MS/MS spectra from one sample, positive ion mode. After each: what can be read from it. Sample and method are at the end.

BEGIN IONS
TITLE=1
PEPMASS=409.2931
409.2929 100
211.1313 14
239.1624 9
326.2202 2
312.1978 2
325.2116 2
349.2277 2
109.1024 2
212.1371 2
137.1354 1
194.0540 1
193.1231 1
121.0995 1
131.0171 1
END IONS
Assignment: Ion formula probably C22H42NaO5+. A better scan would help confirm this. Confidence 0.73. Observed at 515 s.
Fragment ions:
409.2929 = C22H42NaO5+ precursor
239.1624 = C12H24NaO3+
211.1313 = C10H20NaO3+
193.1231 = C12H17O2+

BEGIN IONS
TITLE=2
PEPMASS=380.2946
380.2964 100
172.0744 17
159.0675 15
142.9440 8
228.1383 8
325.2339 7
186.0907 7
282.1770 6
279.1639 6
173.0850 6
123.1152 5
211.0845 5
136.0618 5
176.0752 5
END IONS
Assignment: Ion formula probably C26H38NO+. A better scan would help confirm this. Observed at 518 s.

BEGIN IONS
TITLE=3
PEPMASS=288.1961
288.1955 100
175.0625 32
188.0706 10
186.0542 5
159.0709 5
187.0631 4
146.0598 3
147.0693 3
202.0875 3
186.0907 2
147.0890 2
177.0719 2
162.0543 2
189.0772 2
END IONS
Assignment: Composition C18H26NO2+; not identified further. A better scan would help confirm this. Confidence 0.98. Observed at 518 s.
Fragment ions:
288.1955 = C18H26NO2+ precursor
188.0706 = C11H10NO2+
186.0907 = C12H12NO+
175.0625 = C10H9NO2+•
162.0543 = C9H8NO2+
146.0598 = C9H8NO+

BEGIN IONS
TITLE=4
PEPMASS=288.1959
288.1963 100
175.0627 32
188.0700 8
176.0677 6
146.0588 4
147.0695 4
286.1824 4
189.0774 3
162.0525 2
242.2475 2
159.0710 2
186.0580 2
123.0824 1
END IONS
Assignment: Ion formula probably C18H26NO2+. A better scan would help confirm this. Confidence 0.89. Observed at 519 s.
Fragment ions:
288.1963 = C18H26NO2+ precursor
188.0700 = C11H10NO2+
175.0627 = C10H9NO2+•

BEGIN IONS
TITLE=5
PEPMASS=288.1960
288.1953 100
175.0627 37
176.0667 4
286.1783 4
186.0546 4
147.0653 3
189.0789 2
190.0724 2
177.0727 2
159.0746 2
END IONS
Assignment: Ion formula probably C18H26NO2+. A better scan would help confirm this. Confidence 0.89. Observed at 521 s.
Fragment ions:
288.1953 = C18H26NO2+ precursor
175.0627 = C10H9NO2+•

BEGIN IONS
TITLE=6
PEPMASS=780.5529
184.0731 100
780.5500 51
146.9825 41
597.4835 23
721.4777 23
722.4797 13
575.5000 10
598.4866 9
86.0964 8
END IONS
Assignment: Ion formula probably C42H80NNaO8P+. Confidence 0.62. Observed at 525 s.
Fragment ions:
780.5500 = C42H80NNaO8P+ precursor
721.4777 = C39H71NaO8P+ (loss of C3H9N)
146.9825 = C2H5NaO4P+
86.0964 = C5H12N+

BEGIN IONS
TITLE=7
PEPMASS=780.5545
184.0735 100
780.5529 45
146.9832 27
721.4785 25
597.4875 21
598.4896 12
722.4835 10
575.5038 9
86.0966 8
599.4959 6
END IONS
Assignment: Ion formula probably C42H80NNaO8P+. Confidence 0.62. Observed at 528 s.
Fragment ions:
780.5529 = C42H80NNaO8P+ precursor
721.4785 = C39H71NaO8P+ (loss of C3H9N)
598.4896 = C33H70NNaO4P+
146.9832 = C4H4O4P+
86.0966 = C5H12N+

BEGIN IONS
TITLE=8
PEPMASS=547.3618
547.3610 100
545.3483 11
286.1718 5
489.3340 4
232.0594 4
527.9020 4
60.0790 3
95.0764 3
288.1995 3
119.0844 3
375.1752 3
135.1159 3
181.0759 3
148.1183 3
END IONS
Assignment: Ion formula probably C30H52NaO7+. Another ion of the same compound would help confirm this. Observed at 529 s.

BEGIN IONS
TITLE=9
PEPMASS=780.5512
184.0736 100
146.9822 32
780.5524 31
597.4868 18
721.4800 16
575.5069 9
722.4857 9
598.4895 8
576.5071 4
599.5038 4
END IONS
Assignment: Ion formula probably C42H80NNaO8P+. Class: Glycerophospholipids. Confidence 0.62. Observed at 530 s.
Fragment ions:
780.5524 = C42H80NNaO8P+ precursor
721.4800 = C39H71NaO8P+ (loss of C3H9N)
146.9822 = C2H5NaO4P+

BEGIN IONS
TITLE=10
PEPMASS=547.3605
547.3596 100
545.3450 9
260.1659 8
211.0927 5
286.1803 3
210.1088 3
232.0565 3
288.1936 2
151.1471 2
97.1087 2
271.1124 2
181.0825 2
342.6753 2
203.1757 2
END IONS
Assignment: Composition C30H52NaO7+; not identified further. Another ion of the same compound would help confirm this. Observed at 530 s.

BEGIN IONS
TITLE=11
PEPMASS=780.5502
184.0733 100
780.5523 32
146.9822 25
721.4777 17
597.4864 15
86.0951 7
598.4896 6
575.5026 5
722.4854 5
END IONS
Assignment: Ion formula probably C42H80NNaO8P+. Confidence 0.62. Observed at 534 s.
Fragment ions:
780.5523 = C42H80NNaO8P+ precursor
721.4777 = C39H71NaO8P+ (loss of C3H9N)
146.9822 = C2H5NaO4P+

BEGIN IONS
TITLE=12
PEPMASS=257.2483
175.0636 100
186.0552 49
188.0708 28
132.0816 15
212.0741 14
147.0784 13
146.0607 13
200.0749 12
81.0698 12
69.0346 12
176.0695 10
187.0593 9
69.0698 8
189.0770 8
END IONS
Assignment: Ion formula probably C16H33O2+. A better scan would help confirm this. Much of the strong signal is not assigned to this ion. Observed at 536 s.

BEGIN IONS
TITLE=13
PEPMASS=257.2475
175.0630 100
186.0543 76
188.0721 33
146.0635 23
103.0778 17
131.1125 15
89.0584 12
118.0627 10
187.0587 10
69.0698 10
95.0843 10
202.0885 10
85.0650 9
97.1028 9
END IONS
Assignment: Ion formula probably C16H33O2+. A better scan would help confirm this. Much of the strong signal is not assigned to this ion. Observed at 538 s.

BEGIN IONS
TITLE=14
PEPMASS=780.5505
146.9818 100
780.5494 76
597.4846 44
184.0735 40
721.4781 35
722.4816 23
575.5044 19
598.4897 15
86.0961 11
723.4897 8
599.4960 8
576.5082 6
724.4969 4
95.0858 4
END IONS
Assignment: Ion C42H80NNaO8P+, likely [M+Na]+ of C42H80NO8P; structure open. Confidence 0.74. Observed at 538 s.
Fragment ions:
780.5494 = C42H80NNaO8P+ precursor
723.4897 = C39H73NaO8P+ (loss of C3H7N)
722.4816 = C39H72NaO8P+•
721.4781 = C39H71NaO8P+ (loss of C3H9N)
575.5044 = C37H67O4+
146.9818 = C2H5NaO4P+
95.0858 = C7H11+
86.0961 = C5H12N+

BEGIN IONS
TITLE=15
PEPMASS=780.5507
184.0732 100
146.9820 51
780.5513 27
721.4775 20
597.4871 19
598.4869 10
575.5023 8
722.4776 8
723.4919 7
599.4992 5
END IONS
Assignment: Ion formula probably C42H80NNaO8P+. Confidence 0.62. Observed at 541 s.
Fragment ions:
780.5513 = C42H80NNaO8P+ precursor
723.4919 = C39H73NaO8P+ (loss of C3H7N)
721.4775 = C39H71NaO8P+ (loss of C3H9N)
599.4992 = C37H68NaO4+
146.9820 = C2H5NaO4P+

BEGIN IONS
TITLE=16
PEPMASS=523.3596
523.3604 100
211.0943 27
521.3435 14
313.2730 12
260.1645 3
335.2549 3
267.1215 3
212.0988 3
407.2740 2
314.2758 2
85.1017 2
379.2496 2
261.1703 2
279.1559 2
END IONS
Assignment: Ion formula probably C28H52NaO7+. Observed at 548 s.
Fragment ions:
523.3604 = C28H52NaO7+ precursor
335.2549 = C19H36NaO3+
313.2730 = C19H37O3+
279.1559 = C14H24NaO4+
261.1703 = C13H25O5+
211.0943 = C9H16NaO4+
85.1017 = C6H13+

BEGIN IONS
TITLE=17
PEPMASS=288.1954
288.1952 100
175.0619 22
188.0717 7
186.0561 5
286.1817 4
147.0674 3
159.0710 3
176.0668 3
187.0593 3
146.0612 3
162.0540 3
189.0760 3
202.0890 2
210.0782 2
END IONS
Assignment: Composition C18H26NO2+; not identified further. A better scan would help confirm this. Observed at 556 s.

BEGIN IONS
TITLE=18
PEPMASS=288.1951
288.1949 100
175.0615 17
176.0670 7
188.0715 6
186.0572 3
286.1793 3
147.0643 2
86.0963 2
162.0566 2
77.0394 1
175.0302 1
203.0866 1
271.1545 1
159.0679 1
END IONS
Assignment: Composition C18H26NO2+; not identified further. A better scan would help confirm this. Observed at 557 s.

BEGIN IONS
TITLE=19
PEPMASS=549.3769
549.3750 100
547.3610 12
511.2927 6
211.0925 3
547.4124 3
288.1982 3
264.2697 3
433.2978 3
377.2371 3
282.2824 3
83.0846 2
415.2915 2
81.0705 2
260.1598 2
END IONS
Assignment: Ion formula probably C32H53O7+. A better scan would help confirm this. Observed at 559 s.

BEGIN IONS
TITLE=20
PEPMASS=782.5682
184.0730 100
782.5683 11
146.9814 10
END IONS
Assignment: Ion formula probably C44H81NO8P+. Confidence 0.70. Observed at 561 s.
Fragment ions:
782.5683 = C44H81NO8P+ precursor
184.0730 = C5H15NO4P+

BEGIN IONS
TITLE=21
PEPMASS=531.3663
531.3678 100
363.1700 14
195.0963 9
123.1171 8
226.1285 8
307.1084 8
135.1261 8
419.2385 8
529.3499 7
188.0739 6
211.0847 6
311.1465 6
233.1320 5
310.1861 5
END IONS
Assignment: Ion formula probably C30H52NaO6+. A better scan would help confirm this. Observed at 566 s.

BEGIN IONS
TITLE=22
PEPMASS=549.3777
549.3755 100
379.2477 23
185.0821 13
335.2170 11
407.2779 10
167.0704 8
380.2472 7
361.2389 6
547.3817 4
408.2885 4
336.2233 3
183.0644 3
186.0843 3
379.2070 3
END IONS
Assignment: Ion formula probably C32H53O7+. A better scan would help confirm this. Confidence 0.61. Observed at 570 s.
Fragment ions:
549.3755 = C32H53O7+ precursor
408.2885 = C24H40O5+•
407.2779 = C24H39O5+
379.2477 = C22H35O5+
361.2389 = C22H33O4+
183.0644 = C9H11O4+
167.0704 = C9H11O3+

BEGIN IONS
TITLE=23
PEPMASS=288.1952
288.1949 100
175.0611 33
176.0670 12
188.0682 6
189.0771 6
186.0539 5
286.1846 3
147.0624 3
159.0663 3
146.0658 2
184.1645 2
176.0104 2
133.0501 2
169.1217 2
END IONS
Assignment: Composition C18H26NO2+; not identified further. A better scan would help confirm this. Observed at 574 s.

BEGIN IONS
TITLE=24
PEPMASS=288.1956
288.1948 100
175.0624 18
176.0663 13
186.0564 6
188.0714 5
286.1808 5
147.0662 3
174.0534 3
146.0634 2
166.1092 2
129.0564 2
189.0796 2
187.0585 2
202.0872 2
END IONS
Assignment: Composition C18H26NO2+; not identified further. A better scan would help confirm this. Observed at 575 s.

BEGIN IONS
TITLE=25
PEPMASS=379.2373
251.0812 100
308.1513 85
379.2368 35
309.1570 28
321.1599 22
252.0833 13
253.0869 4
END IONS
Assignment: [M+H]+ of C24H30N2O2; best candidate, uncertain: 1,4-bis(pentylamino)anthracene-9,10-dione, CCCCCNc1ccc(NCCCCC)c2c1C(=O)c1ccccc1C2=O. Confidence 0.51. Observed at 576 s.
Fragment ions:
379.2368 = C24H31N2O2+ precursor
321.1599 = C20H21N2O2+ (loss of C4H10)
308.1513 = C19H20N2O2+•
251.0812 = C15H11N2O2+
Ranked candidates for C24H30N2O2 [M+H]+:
1,4-bis(pentylamino)anthracene-9,10-dione, CCCCCNc1ccc(NCCCCC)c2c1C(=O)c1ccccc1C2=O 0.51
1,4-bis(3-methylbutylamino)anthracene-9,10-dione, CC(C)CCNc1ccc(NCCC(C)C)c2c1C(=O)c1ccccc1C2=O 0.10
something else 0.39

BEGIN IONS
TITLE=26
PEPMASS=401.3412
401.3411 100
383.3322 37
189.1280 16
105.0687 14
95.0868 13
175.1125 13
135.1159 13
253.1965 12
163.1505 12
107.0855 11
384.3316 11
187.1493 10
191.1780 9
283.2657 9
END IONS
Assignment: Composition C27H45O2+; not identified further. Observed at 577 s.

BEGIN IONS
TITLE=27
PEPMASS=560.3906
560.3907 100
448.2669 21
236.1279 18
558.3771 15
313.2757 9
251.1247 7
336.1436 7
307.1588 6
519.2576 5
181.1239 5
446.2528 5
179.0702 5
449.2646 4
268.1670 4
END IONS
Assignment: Ion formula probably C33H54NO6+. A better scan would help confirm this. Confidence 0.70. Observed at 581 s.
Fragment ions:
560.3907 = C33H54NO6+ precursor
448.2669 = C25H38NO6+
446.2528 = C25H36NO6+
336.1436 = C17H22NO6+
313.2757 = C22H35N+•
268.1670 = C15H24O4+•
236.1279 = C13H18NO3+
179.0702 = C10H11O3+

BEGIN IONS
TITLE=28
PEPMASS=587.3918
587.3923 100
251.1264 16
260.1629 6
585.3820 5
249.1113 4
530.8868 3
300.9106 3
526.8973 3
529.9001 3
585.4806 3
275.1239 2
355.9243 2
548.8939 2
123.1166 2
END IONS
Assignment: Ion formula probably C33H56NaO7+. A better scan would help confirm this. Observed at 582 s.

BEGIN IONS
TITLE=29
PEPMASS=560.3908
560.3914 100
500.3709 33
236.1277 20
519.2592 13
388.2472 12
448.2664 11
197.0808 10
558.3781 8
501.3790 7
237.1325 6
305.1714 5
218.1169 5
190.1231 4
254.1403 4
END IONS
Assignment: Ion C31H55NNaO6+, likely [M+Na]+ of C31H55NO6; structure open. A better scan would help confirm this. Confidence 0.78. Observed at 585 s.
Fragment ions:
560.3914 = C31H55NNaO6+ precursor
500.3709 = C29H51NNaO4+ (loss of C2H4O2)
448.2664 = C23H39NNaO6+
388.2472 = C21H35NNaO4+
305.1714 = C16H26NaO4+
236.1277 = C13H18NO3+
218.1169 = C13H16NO2+
197.0808 = C10H13O4+
190.1231 = C12H16NO+

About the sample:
Organism or sample type: Pseudomonas aeruginosa
MS platform: impact
Sample: setting: static 24-well plate, 37 C; strain: PAO1; time: 72 h; medium: Winstanley artificial sputum medium; porcine gastric mucin % w/v: 0.5
Dataset: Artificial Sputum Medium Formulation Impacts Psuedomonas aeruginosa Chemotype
